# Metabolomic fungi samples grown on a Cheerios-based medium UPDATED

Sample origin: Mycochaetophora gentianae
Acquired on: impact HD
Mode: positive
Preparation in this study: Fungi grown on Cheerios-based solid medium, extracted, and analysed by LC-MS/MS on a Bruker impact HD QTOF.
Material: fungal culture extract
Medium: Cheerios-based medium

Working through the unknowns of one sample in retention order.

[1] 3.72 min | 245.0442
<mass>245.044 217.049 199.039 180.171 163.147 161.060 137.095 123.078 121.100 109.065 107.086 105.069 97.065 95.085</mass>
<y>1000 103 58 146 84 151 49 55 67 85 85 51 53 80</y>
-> Ion formula probably C13H9O5+.

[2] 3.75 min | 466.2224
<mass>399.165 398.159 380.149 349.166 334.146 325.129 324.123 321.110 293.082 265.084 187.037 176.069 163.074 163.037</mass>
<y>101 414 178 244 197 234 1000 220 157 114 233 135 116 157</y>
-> Ion C27H32NO6+, likely [M+H]+ of C27H31NO6; structure open. This scan alone may not settle the call.
Assigned peaks: m/z 163.074 C10H11O2+; m/z 265.084 C17H13O3+; m/z 321.110 C20H17O4+; m/z 324.123 C19H18NO4+; m/z 349.166 C22H23NO3+•; m/z 380.149 C22H22NO5+; m/z 398.159 C22H24NO6+

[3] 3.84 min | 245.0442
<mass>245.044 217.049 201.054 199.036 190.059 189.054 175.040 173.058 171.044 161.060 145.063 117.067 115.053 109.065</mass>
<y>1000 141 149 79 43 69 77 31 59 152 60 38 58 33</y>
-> Ion formula probably C13H9O5+. This scan alone may not settle the call.

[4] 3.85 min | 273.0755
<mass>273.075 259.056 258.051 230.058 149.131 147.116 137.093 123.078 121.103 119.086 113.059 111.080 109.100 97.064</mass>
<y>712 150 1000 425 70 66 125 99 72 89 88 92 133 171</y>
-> Ion C15H13O5+, likely [M+H]+ of C15H12O5; structure open.

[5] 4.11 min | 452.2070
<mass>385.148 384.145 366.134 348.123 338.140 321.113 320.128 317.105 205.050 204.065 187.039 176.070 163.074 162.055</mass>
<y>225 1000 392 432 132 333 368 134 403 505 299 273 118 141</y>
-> Formula candidates: C21H35NNaO6S+ 0.14.

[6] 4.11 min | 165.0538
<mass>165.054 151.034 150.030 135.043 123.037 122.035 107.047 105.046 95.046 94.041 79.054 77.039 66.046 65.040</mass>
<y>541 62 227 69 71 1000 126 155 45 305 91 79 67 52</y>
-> The ion is C9H9O3+. Likely class: Benzene and substituted derivatives. This scan alone may not settle the call.
Assigned peaks: m/z 77.039 C6H5+; m/z 79.054 C6H7+; m/z 94.041 C6H6O+•; m/z 122.035 C7H6O2+•; m/z 135.043 C8H7O2+; m/z 165.054 C9H9O3+ (precursor)

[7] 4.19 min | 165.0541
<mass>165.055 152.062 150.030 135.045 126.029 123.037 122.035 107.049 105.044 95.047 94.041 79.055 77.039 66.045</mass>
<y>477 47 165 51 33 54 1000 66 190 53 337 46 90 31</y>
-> The ion is C9H9O3+. Likely class: Benzene and substituted derivatives. This scan alone may not settle the call.
Assigned peaks: m/z 94.041 C6H6O+•; m/z 107.049 C7H7O+; m/z 122.035 C7H6O2+•; m/z 150.030 C8H6O3+•; m/z 165.055 C9H9O3+ (precursor)

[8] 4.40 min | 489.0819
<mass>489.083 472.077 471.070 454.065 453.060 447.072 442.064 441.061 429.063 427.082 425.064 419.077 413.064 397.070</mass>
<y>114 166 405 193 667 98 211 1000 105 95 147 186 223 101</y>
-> Ion C26H17O10+, likely [M+H]+ of C26H16O10; structure open.
Assigned peaks: m/z 397.070 C24H13O6+; m/z 413.064 C24H13O7+; m/z 425.064 C25H13O7+; m/z 441.061 C25H13O8+; m/z 471.070 C26H15O9+; m/z 472.077 C26H16O9+•; m/z 489.083 C26H17O10+ (precursor)

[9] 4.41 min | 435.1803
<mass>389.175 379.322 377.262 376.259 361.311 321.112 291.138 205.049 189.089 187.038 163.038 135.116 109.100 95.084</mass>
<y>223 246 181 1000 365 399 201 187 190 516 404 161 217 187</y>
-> Ion C26H27O6+, likely [M+H]+ of C26H26O6; structure open.
Assigned peaks: m/z 109.100 C8H13+; m/z 135.116 C10H15+; m/z 163.038 C9H7O3+; m/z 187.038 C11H7O3+; m/z 205.049 C11H9O4+; m/z 291.138 C20H19O2+; m/z 321.112 C20H17O4+; m/z 389.175 C25H25O4+

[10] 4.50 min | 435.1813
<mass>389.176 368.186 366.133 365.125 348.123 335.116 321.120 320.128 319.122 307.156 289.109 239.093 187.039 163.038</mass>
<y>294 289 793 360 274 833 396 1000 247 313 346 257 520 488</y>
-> The ion is C26H27O6+. This scan alone may not settle the call.

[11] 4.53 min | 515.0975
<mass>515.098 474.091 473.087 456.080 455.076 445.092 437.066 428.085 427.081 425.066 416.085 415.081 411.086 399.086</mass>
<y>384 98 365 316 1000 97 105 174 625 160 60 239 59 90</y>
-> Ion C28H19O10+, likely [M+H]+ of C28H18O10; structure open.
Assigned peaks: m/z 399.086 C24H15O6+; m/z 411.086 C25H15O6+; m/z 415.081 C24H15O7+; m/z 425.066 C25H13O7+; m/z 427.081 C25H15O7+; m/z 445.092 C25H17O8+; m/z 455.076 C26H15O8+; m/z 515.098 C28H19O10+ (precursor)
Candidates for C28H18O10 [M+H]+, with the chance of each: CC(=O)OC1C2C(=O)c3c(C)cc(O)c4c3C1(COC4=O)C1=C2c2c(C)cc(O)c3c(=O)occ(c23)C1=O (in silico) (0.06); CC(=O)OC1C2C(=O)c3c(C)cc(O)c4c3C1(COC4=O)c1c2c2c(C)cc(=O)c3coc(O)c(c1=O)c23 (in silico) (0.05); other (0.89)

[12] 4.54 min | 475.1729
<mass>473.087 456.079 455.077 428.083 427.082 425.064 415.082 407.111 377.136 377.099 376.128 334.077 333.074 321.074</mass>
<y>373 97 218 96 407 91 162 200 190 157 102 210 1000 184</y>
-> Ion formula probably C26H28NaO7+.
Assigned peaks: m/z 321.074 C19H13O5+; m/z 333.074 C20H13O5+; m/z 377.099 C20H18NaO6+

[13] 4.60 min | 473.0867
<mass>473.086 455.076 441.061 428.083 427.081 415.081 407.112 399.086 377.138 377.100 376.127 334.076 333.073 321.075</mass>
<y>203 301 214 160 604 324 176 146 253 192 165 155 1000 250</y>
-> Ion formula probably C26H17O9+.

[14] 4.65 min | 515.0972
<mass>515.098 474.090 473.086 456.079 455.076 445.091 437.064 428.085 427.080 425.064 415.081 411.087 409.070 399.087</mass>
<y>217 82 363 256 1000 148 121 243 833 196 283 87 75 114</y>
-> Ion C28H19O10+, likely [M+H]+ of C28H18O10; structure open.
Assigned peaks: m/z 409.070 C25H13O6+; m/z 415.081 C24H15O7+; m/z 425.064 C25H13O7+; m/z 427.080 C25H15O7+; m/z 445.091 C25H17O8+; m/z 455.076 C26H15O8+; m/z 473.086 C26H17O9+; m/z 515.098 C28H19O10+ (precursor)
Candidates for C28H18O10 [M+H]+, with the chance of each: CC(=O)OC1C2C(=O)c3c(C)cc(O)c4c3C1(COC4=O)C1=C2c2c(C)cc(O)c3c(=O)occ(c23)C1=O (in silico) (0.06); CC(=O)OC1C2C(=O)c3c(C)cc(O)c4c3C1(COC4=O)c1c2c2c(C)cc(=O)c3coc(O)c(c1=O)c23 (in silico) (0.05); other (0.89)

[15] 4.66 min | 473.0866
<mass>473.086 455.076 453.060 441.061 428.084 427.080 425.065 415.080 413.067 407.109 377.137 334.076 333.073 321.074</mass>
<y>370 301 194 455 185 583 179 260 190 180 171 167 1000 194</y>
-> Ion formula probably C26H17O9+.

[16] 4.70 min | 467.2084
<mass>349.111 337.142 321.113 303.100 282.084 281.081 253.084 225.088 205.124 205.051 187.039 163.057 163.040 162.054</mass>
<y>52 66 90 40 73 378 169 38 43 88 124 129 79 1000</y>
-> Ion formula probably C27H31O7+. This scan alone may not settle the call. Much of the strong signal is not assigned to this ion.

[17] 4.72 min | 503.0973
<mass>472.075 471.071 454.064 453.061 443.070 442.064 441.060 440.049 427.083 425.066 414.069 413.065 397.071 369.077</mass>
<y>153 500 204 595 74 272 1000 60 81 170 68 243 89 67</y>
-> Ion C27H19O10+, likely [M+H]+ of C27H18O10; structure open.
Assigned peaks: m/z 397.071 C24H13O6+; m/z 413.065 C24H13O7+; m/z 425.066 C25H13O7+; m/z 441.060 C25H13O8+; m/z 471.071 C26H15O9+
Candidates for C27H18O10 [M+H]+, with the chance of each: COC12c3c(C)cc(O)c4c(=O)occ(c34)C(=O)C1C13COC(=O)c4c(O)cc(C)c(c41)C(=O)C2C3=O (in silico) (0.11); other (0.89)

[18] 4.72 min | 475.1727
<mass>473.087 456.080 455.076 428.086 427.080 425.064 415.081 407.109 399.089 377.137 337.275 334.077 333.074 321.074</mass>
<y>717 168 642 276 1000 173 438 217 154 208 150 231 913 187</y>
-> Ion formula probably C26H28NaO7+. Much of the strong signal is not assigned to this ion.

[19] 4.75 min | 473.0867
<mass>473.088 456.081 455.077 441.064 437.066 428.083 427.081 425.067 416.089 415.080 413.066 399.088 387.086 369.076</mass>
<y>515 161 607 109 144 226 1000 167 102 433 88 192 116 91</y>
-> Neutral losses: 2 H2O to 437.066, CH2O2 to 427.081, C3H2O3 to 387.086.

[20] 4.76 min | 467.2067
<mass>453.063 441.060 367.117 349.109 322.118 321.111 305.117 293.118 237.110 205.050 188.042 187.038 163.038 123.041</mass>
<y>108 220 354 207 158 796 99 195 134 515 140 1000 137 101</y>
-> Ion formula probably C27H31O7+.
Assigned peaks: m/z 163.038 C9H7O3+; m/z 187.038 C11H7O3+; m/z 205.050 C11H9O4+; m/z 305.117 C20H17O3+; m/z 321.111 C20H17O4+; m/z 322.118 C20H18O4+•; m/z 367.117 C21H19O6+

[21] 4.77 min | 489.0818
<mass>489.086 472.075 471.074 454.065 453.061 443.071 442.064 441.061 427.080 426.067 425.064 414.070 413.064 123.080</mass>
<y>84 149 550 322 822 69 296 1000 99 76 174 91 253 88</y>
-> Ion C26H17O10+, likely [M+H]+ of C26H16O10; structure open.
Assigned peaks: m/z 413.064 C24H13O7+; m/z 425.064 C25H13O7+; m/z 427.080 C25H15O7+; m/z 441.061 C25H13O8+

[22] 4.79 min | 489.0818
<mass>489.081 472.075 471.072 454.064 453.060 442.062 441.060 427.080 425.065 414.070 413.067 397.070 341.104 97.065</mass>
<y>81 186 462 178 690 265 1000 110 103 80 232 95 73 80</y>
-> Ion C26H17O10+, likely [M+H]+ of C26H16O10; structure open.
Assigned peaks: m/z 397.070 C24H13O6+; m/z 425.065 C25H13O7+; m/z 427.080 C25H15O7+; m/z 441.060 C25H13O8+; m/z 489.081 C26H17O10+ (precursor)

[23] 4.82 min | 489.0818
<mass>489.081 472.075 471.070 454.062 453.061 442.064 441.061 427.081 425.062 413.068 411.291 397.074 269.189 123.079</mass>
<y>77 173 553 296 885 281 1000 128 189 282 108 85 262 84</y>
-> Neutral losses: H2O to 471.070, 2 H2O to 453.061. Formula candidates: C25H15F2N4O3S+ 0.27.

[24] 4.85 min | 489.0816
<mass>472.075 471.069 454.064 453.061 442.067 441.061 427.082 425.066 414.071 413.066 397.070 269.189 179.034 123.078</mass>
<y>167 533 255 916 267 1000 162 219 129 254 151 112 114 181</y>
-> Ion C26H17O10+, likely [M+H]+ of C26H16O10; structure open.
Assigned peaks: m/z 179.034 C9H7O4+; m/z 397.070 C24H13O6+; m/z 413.066 C24H13O7+; m/z 414.071 C24H14O7+•; m/z 425.066 C25H13O7+; m/z 427.082 C25H15O7+; m/z 441.061 C25H13O8+; m/z 471.069 C26H15O9+

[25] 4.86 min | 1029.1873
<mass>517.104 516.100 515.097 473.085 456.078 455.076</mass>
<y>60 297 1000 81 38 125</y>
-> Ion formula probably C56H37O20+. Another ion of the same compound would help confirm this.
Assigned peaks: m/z 455.076 C26H15O8+; m/z 473.085 C26H17O9+; m/z 515.097 C28H19O10+

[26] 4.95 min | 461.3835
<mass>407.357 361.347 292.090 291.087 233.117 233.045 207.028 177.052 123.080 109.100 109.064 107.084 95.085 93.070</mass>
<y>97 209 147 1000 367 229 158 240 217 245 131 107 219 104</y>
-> The ion is C26H53O6+. This scan alone may not settle the call. Much of the strong signal is not assigned to this ion.

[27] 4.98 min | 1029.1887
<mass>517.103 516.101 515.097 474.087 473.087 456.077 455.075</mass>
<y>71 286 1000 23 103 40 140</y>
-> Ion C56H37O20+, likely [2M+H]+ of C28H18O10; structure open. Another ion of the same compound would help confirm this.
Assigned peaks: m/z 455.075 C26H15O8+; m/z 515.097 C28H19O10+

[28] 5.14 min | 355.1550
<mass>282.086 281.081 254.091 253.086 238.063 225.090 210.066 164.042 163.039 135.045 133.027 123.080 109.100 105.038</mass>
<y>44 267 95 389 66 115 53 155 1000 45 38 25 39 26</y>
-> Ion C21H23O5+, likely [M+H]+ of C21H22O5; structure open.
Assigned peaks: m/z 163.039 C9H7O3+; m/z 225.090 C15H13O2+; m/z 253.086 C16H13O3+; m/z 281.081 C17H13O4+

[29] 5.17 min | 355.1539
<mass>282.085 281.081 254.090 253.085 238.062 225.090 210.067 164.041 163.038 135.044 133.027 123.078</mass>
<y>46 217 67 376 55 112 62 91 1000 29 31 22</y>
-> Ion C21H23O5+, likely [M+H]+ of C21H22O5; structure open.
Assigned peaks: m/z 163.038 C9H7O3+; m/z 225.090 C15H13O2+; m/z 253.085 C16H13O3+; m/z 281.081 C17H13O4+
